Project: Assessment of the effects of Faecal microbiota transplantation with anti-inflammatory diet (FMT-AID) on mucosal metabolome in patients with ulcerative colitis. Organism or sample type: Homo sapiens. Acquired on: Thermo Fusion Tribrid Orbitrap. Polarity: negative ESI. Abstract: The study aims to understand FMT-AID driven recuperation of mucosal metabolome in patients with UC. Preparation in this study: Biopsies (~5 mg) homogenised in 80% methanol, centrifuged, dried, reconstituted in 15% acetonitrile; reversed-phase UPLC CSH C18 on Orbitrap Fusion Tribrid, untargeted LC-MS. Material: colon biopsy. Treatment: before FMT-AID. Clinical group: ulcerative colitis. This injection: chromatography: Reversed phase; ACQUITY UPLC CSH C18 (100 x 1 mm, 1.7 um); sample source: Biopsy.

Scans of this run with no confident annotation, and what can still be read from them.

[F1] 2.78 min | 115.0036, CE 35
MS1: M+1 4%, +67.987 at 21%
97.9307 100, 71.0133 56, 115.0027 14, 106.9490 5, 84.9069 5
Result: The ion is C4H3O4-. A better scan would help confirm this.

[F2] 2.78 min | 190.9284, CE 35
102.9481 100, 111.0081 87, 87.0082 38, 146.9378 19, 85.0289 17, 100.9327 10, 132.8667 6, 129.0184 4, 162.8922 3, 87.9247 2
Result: Reads as inorganic or metal-containing ion. (p = 0.80) The spectrum may be mixed.

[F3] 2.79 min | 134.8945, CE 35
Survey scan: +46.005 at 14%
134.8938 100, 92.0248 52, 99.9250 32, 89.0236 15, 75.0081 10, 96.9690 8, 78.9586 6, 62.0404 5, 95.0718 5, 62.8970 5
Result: Formula: undetermined. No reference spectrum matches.

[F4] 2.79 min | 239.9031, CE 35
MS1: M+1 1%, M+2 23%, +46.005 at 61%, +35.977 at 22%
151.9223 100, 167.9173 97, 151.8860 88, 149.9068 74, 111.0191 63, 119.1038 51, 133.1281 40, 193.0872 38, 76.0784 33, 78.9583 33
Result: Reads as inorganic or metal-containing ion. (p = 0.80)

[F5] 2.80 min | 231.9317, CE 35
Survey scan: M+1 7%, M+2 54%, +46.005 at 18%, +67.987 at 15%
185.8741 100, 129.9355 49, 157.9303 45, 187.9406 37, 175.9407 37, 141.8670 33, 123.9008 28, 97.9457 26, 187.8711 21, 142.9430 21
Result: Reads as inorganic or metal-containing ion. (p = 0.80)

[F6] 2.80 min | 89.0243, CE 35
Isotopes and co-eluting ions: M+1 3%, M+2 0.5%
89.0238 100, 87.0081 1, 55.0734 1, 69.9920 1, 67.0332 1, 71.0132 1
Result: Ion formula probably C3H5O3-.

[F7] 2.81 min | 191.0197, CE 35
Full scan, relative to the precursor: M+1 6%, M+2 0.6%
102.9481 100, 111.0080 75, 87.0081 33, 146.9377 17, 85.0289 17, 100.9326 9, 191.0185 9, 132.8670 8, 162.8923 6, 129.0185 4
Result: The ion is C6H7O7-. Class: Carboxylic acids and derivatives. A better scan would help confirm this. (p = 0.98).
Fragment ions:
  85.0289 C4H5O2-
  87.0081 C3H3O3-
  111.0080 C5H3O3- (loss of CH4O4)
  129.0185 C5H5O4- (loss of CH2O3)
  191.0185 precursor

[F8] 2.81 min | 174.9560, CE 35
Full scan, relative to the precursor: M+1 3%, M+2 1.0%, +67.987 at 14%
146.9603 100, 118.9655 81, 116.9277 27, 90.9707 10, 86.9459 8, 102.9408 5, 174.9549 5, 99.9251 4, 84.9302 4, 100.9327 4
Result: Likely calcium adduct ion: CaC3H3O6-. (p = 0.89)
